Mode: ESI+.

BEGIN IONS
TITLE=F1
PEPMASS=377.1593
211.1120 26 C15H15O+
211.1486 21 C16H19+
229.1227 25 C15H17O2+
239.1078 25
239.1437 24 C17H19O+
253.1226 33 C17H17O2+
257.1176 32 C16H17O3+
271.1333 32 C17H19O3+
271.1659 21
281.1538 31 C19H21O2+ (loss of CH4O5)
285.1485 31 C18H21O3+ (loss of C2H4O4)
299.1281 32 C18H19O4+ (loss of C2H6O3)
299.1645 32 C19H23O3+ (loss of CH2O4)
313.1442 32 C19H21O4+ (loss of CH2O2 + H2O)
313.1802 28
317.1397 30
331.1544 35 C19H23O5+ (loss of CH2O2)
341.1755 24
345.1359 22
359.1467 37
359.1880 27
377.1589 100 C20H25O7+ precursor
END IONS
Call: Composition C20H25O7+; not identified further. Eluted at 394 s.

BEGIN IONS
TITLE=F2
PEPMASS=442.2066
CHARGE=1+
245.1169 34 C15H17O3+
269.1170 44
273.1127 36
283.1328 35 C18H19O3+
287.1276 56
297.1124 35 C18H17O4+
301.1436 49 C18H21O4+
311.1278 39 C19H19O4+
315.1227 42 C18H19O5+
319.1543 39 C18H23O5+
329.1382 62 C19H21O5+
333.1334 49 C18H21O6+
347.1493 79 C19H23O6+ (loss of C2H9NO3)
357.1335 38 C20H21O6+ (loss of CH11NO3)
361.1648 57 C20H25O6+ (loss of CH7NO3)
365.1598 48 C19H25O7+ (loss of C2H7NO2)
375.1442 60 C20H23O7+ (loss of CH9NO2)
379.1772 53
389.1557 51
393.1555 59 C20H25O8+ (loss of CH7NO)
407.1686 100
425.1835 54
END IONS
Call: Likely formula C21H28O9 ([M+NH4]+, ion C21H32NO9+). Eluted at 395 s.

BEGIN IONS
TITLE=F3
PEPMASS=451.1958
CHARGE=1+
119.0856 38 C9H11+
135.0806 39 C9H11O+
167.0707 38 C9H11O3+
177.0912 39 C11H13O2+
227.1072 38 C15H15O2+
241.1226 36 C16H17O2+
253.1217 38 C17H17O2+
255.1377 35 C17H19O2+
281.1533 35 C19H21O2+
285.1128 34 C17H17O4+
285.1488 41 C18H21O3+
295.1329 52
309.1486 52 C20H21O3+
313.1435 65 C19H21O4+
327.1594 56 C20H23O4+
355.1543 55 C21H23O5+ (loss of C2H8O4)
359.1490 38 C20H23O6+ (loss of C3H8O3)
373.1666 64
387.1789 39
401.1573 51
433.1850 51 C23H29O8+ (loss of H2O)
451.2022 100
END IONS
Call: Likely formula C23H30O9 ([M+H]+, ion C23H31O9+). Eluted at 411 s.

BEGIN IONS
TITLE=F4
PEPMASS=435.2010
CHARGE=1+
119.0857 38 C9H11+
157.1015 44 C12H13+
251.1437 40 C18H19O+
255.1380 41 C17H19O2+
265.1219 38
269.1176 46 C17H17O3+
279.1373 39
283.1335 47 C18H19O3+
297.1117 38
297.1484 52 C19H21O3+
311.1274 37
311.1639 52 C20H23O3+
325.1431 49 C20H21O4+
339.1597 44 C21H23O4+ (loss of C2H8O4)
343.1530 39
357.1336 38 C20H21O6+ (loss of C3H10O2)
357.1733 55
375.1820 37
399.1812 39 C23H27O6+ (loss of 2 H2O)
403.1790 42
417.1933 76
435.2070 100
END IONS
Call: Tentative composition C23H31O8+. Eluted at 413 s.

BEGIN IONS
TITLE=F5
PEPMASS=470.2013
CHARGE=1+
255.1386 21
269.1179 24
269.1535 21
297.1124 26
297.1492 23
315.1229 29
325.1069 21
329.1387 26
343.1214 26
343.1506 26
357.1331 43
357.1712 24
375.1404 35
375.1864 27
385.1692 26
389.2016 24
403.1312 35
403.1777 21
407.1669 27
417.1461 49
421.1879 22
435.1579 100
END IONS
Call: Likely formula C22H28O10 ([M+NH4]+, ion C22H32NO10+). Eluted at 414 s.

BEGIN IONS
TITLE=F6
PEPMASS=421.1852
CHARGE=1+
119.0858 54 C9H11+
195.1167 48 C15H15+
241.1230 48 C16H17O2+
251.1435 52 C18H19O+
255.1394 66
269.1191 57
269.1504 53
283.1329 59 C18H19O3+
297.1485 71 C19H21O3+
301.1443 53 C18H21O4+
311.1645 49 C20H23O3+
315.1589 48 C19H23O4+
325.1436 75 C20H21O4+ (loss of C2H8O4)
329.1387 54 C19H21O5+ (loss of C3H8O3)
329.1757 48 C20H25O4+ (loss of C2H4O4)
343.1544 100 C20H23O5+ (loss of C2H6O3)
357.1700 57 C21H25O5+ (loss of CH2O2 + H2O)
361.1657 52 C20H25O6+ (loss of C2H4O2)
371.1472 71
375.1817 52
389.1607 63 C21H25O7+ (loss of CH4O)
403.1758 88 C22H27O7+ (loss of H2O)
END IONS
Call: Likely formula C22H28O8 ([M+H]+, ion C22H29O8+). Eluted at 415 s.

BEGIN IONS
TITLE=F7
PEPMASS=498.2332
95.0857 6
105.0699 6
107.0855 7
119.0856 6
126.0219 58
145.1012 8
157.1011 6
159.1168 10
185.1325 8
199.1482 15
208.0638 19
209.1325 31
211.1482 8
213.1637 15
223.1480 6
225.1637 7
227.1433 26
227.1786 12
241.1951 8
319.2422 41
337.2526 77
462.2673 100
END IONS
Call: Tentative composition C24H36NO10+. A better scan would help confirm this. Much of the strong signal is not assigned to this ion. Eluted at 415 s.

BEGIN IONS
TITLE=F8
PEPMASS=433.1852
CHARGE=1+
135.0804 55 C9H11O+
159.1169 55 C12H15+
171.1169 69 C13H15+
173.0965 63 C12H13O+
227.1071 66 C15H15O2+
241.1225 74 C16H17O2+
283.1331 66 C18H19O3+
297.1123 58 C18H17O4+
297.1487 92 C19H21O3+
311.1647 67 C20H23O3+
315.1597 55 C19H23O4+
325.1440 70 C20H21O4+
329.1745 67 C20H25O4+
339.1587 95 C21H23O4+ (loss of C2H6O4)
357.1329 78 C20H21O6+ (loss of C3H8O2)
357.1705 96 C21H25O5+ (loss of C2H4O3)
371.1862 68 C22H27O5+ (loss of CH2O3)
375.1819 55
385.1643 69 C22H25O6+ (loss of CH4O2)
389.1965 58 C22H29O6+ (loss of CO2)
399.1802 70
417.1913 100
END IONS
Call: Tentative composition C23H29O8+. Eluted at 422 s.

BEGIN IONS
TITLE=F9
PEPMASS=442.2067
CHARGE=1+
87.0441 17 C4H7O2+
117.0910 100 C6H13O2+
175.1331 39 C9H19O3+
259.1327 16 C16H19O3+
273.1121 16
287.1280 24
301.1439 19 C18H21O4+
305.1384 17 C17H21O5+
315.1229 24 C18H19O5+
319.1542 18 C18H23O5+
329.1387 26 C19H21O5+
333.1328 17 C18H21O6+
347.1487 32 C19H23O6+ (loss of C2H9NO3)
357.1331 17 C20H21O6+ (loss of CH11NO3)
361.1647 17 C20H25O6+ (loss of CH7NO3)
365.1596 18 C19H25O7+ (loss of C2H7NO2)
375.1438 24 C20H23O7+ (loss of CH9NO2)
379.1752 18 C20H27O7+ (loss of CH5NO2)
389.1534 16
393.1541 36 C20H25O8+ (loss of CH7NO)
407.1664 39
425.1768 14
END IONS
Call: Likely formula C21H28O9 ([M+NH4]+, ion C21H32NO9+). Eluted at 425 s.

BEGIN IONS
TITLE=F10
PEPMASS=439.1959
88.0757 100
89.0792 19
135.0803 13 C9H11O+
159.1171 15 C12H15+
173.0966 15 C12H13O+
227.1068 18 C15H15O2+
241.1223 14 C16H17O2+
255.1013 13
255.1398 17
259.1337 16 C16H19O3+
283.1335 17
287.1273 15 C17H19O4+
297.1488 14 C19H21O3+
301.1442 14 C18H21O4+
315.1586 20 C19H23O4+
325.1436 13 C20H21O4+
329.1377 20 C19H21O5+
343.1544 18 C20H23O5+ (loss of C2H8O4)
352.2509 22
361.1648 20 C20H25O6+ (loss of C2H6O3)
389.1607 16 C21H25O7+ (loss of CH6O2)
421.1845 16 C22H29O8+ (loss of H2O)
END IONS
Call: Likely formula C22H30O9 ([M+H]+, ion C22H31O9+). Eluted at 429 s.

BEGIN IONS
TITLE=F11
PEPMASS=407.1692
199.1113 24 C14H15O+
209.1331 20 C16H17+
241.1227 25 C16H17O2+
255.1015 20 C16H15O3+
255.1371 25 C17H19O2+
269.1174 27 C17H17O3+
269.1526 25
283.1329 33 C18H19O3+
297.1121 24 C18H17O4+
297.1481 20 C19H21O3+
301.1433 30 C18H21O4+
311.1278 25 C19H19O4+ (loss of C2H8O4)
311.1649 25 C20H23O3+ (loss of CH4O5)
329.1388 34 C19H21O5+ (loss of C2H6O3)
329.1753 23 C20H25O4+ (loss of CH2O4)
343.1907 24
347.1467 24
371.1864 19
375.1464 20
389.1536 22
389.2014 23
407.1683 100 C21H27O8+ precursor
END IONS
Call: Likely formula C21H26O8 ([M+H]+, ion C21H27O8+). Eluted at 429 s.

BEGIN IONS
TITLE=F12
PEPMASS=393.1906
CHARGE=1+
199.1120 45 C14H15O+
213.1275 36 C15H17O+
227.1066 36 C15H15O2+
227.1423 41 C16H19O+
229.1215 41 C15H17O2+
241.1220 45 C16H17O2+
255.1018 43
255.1380 55 C17H19O2+
269.1536 56 C18H21O2+
273.1486 42 C17H21O3+
283.1332 40 C18H19O3+
297.1485 56 C19H21O3+ (loss of C2H8O4)
301.1436 41 C18H21O4+ (loss of C3H8O3)
315.1222 42 C18H19O5+ (loss of C3H10O2)
315.1591 100 C19H23O4+ (loss of C2H6O3)
329.1747 38 C20H25O4+ (loss of CH2O2 + H2O)
333.1702 51 C19H25O5+ (loss of C2H4O2)
343.1546 58 C20H23O5+ (loss of CH6O2)
357.1692 51 C21H25O5+ (loss of 2 H2O)
361.1678 40
375.1824 65
393.1927 67 C21H29O7+ precursor
END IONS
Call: Likely formula C21H28O7 ([M+H]+, ion C21H29O7+). Eluted at 430 s.

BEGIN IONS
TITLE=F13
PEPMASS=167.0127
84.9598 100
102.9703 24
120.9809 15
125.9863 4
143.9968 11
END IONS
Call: Reads as inorganic or metal-containing ion. Eluted at 440 s.

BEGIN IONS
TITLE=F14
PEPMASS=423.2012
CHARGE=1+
109.0649 48 C7H9O+
133.1014 46 C10H13+
173.0960 52 C12H13O+
211.1130 55
213.1272 45 C15H17O+
215.1075 56 C14H15O2+
229.1215 54 C15H17O2+
239.1077 50
243.1007 55
253.1233 51
257.1160 51
267.1379 45
271.0971 55
285.1490 77 C18H21O3+
299.1638 46 C19H23O3+
313.1434 65 C19H21O4+
327.1595 100 C20H23O4+ (loss of C2H8O4)
331.1538 47 C19H23O5+ (loss of C3H8O3)
345.1696 75 C20H25O5+ (loss of C2H6O3)
355.1539 56 C21H23O5+ (loss of CH8O3)
373.1680 52
405.1943 66
END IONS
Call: Likely formula C22H30O8 ([M+H]+, ion C22H31O8+). Eluted at 441 s.

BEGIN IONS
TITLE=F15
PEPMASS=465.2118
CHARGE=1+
107.0856 67 C8H11+
109.0649 88 C7H9O+
119.0855 67 C9H11+
135.0807 81 C9H11O+
157.1013 62 C12H13+
159.0805 60 C11H11O+
161.0966 65 C11H13O+
201.0910 59 C13H13O2+
239.1074 63 C16H15O2+
281.1538 77 C19H21O2+
283.1339 66 C18H19O3+
295.1327 67
299.1279 63 C18H19O4+
309.1483 82
327.1604 72
341.1379 60
355.1538 72 C21H23O5+
369.1700 81 C22H25O5+ (loss of C2H8O4)
387.1805 100 C22H27O6+ (loss of C2H6O3)
415.1774 70
433.1910 67
447.2021 77 C24H31O8+ (loss of H2O)
END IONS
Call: Tentative composition C24H33O9+. Eluted at 442 s.
Structure candidates for C24H32O9 [M+H]+, most likely first: Renillafoulin A, CC(=O)OC1CCC(C)=CC2OC(=O)C(C)C2(O)C(OC(C)=O)C2C(C)(O)C(=O)C=CC12C, p=9%; C=C1C(O)CC(OC(C)=O)C2(C)C(OC(C)=O)CCC(C)=CC3OC(=O)C4(C)OC34C(O)C12, p=4%; none of these, p=87%

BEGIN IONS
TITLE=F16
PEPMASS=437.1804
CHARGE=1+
109.0647 19 C7H9O+
199.1110 17 C14H15O+
211.1117 18 C15H15O+
229.1219 16 C15H17O2+
239.1080 23
253.1213 16
257.1172 16 C16H17O3+
281.1172 20
285.1119 18 C17H17O4+
285.1483 16 C18H21O3+
299.1282 21 C18H19O4+
299.1648 16 C19H23O3+
313.1433 19 C19H21O4+
313.1796 17 C20H25O3+
323.1642 17 C21H23O3+
327.1230 19 C19H19O5+
327.1590 16 C20H23O4+
331.1533 18 C19H23O5+
341.1752 28 C21H25O4+ (loss of CH4O5)
359.1465 22
419.1691 20 C22H27O8+ (loss of H2O)
437.1813 100 C22H29O9+ precursor
END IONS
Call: Likely formula C22H28O9 ([M+H]+, ion C22H29O9+). Eluted at 454 s.

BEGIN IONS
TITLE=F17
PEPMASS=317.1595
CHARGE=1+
97.0648 20 C6H9O+
99.0441 9 C5H7O2+
109.1013 8 C8H13+
123.0443 11 C7H7O2+
137.0599 7 C8H9O2+
139.0754 7 C8H11O2+
141.0546 98 C7H9O3+
155.0704 9 C8H11O3+
159.0653 39 C7H11O4+
165.0547 6 C9H9O3+
179.1067 6 C11H15O2+
183.0652 7 C9H11O4+
187.0601 84 C8H11O5+
195.1377 9 C12H19O2+
197.1173 18 C11H17O3+
213.1485 6 C12H21O3+
225.1110 11
239.1265 17
243.1226 100 C12H19O5+ (loss of C3H6O2)
253.1419 6
257.1380 27 C13H21O5+ (loss of C2H4O2)
285.1330 16 C14H21O6+ (loss of CH4O)
END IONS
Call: Likely formula C15H24O7 ([M+H]+, ion C15H25O7+). Eluted at 463 s.

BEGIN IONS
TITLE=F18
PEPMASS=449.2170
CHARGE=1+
76.0396 23
105.0700 21 C8H9+
107.0857 24 C8H11+
119.0857 20 C9H11+
125.0596 16 C7H9O2+
133.1010 16 C10H13+
135.0807 16 C9H11O+
145.1012 25 C11H13+
149.0964 16 C10H13O+
157.1012 18 C12H13+
183.1171 20 C14H15+
209.1331 19 C16H17+
215.1070 17 C14H15O2+
227.1435 16 C16H19O+
228.1469 17
311.1637 22 C20H23O3+
320.2455 39
338.2564 62
353.1750 26 C22H25O4+ (loss of C2H8O4)
371.1867 23 C22H27O5+ (loss of C2H6O3)
413.2870 100
431.2065 19 C24H31O7+ (loss of H2O)
END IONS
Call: Tentative composition C24H33O8+. Eluted at 464 s.

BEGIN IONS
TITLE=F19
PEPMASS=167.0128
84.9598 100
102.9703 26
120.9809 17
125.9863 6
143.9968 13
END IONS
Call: Reads as inorganic or metal-containing ion. Eluted at 465 s.

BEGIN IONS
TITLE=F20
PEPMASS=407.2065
171.1169 63 C13H15+
213.0911 57 C14H13O2+
227.1068 84 C15H15O2+
241.1226 67 C16H17O2+
255.1387 90 C17H19O2+
269.1530 63 C18H21O2+
287.1292 62
287.1645 58 C18H23O3+
297.1490 84 C19H21O3+
301.1438 74 C18H21O4+
311.1279 69 C19H19O4+ (loss of C3H12O3)
311.1645 95 C20H23O3+ (loss of C2H8O4)
315.1234 61
315.1590 78 C19H23O4+ (loss of C3H8O3)
329.1382 86 C19H21O5+ (loss of C3H10O2)
329.1751 80 C20H25O4+ (loss of C2H6O3)
343.1909 77 C21H27O4+ (loss of CH2O2 + H2O)
357.1704 63 C21H25O5+ (loss of CH6O2)
371.1855 71 C22H27O5+ (loss of 2 H2O)
375.1428 67
389.1985 100
407.2082 62 C22H31O7+ precursor
END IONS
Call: Likely formula C22H30O7 ([M+H]+, ion C22H31O7+). Eluted at 466 s.

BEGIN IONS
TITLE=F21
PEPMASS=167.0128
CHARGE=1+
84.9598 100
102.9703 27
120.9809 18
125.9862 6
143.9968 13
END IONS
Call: Reads as inorganic or metal-containing ion. Eluted at 495 s.

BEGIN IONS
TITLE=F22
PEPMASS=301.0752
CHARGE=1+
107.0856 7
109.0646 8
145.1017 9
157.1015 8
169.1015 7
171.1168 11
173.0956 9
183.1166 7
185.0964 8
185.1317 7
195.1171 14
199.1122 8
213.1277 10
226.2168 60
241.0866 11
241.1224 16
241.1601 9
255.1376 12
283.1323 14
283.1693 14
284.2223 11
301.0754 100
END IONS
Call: Tentative composition C14H13N4O2S+. A better scan would help confirm this. Eluted at 504 s.

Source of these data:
Source given for the study: environmental samples
Mass spectrometer: Q Exactive
Extract: solid phase extraction (PPL), methanol
Material: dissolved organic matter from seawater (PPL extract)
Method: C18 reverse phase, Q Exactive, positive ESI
Project: Lab ETNP 2017 and 2018
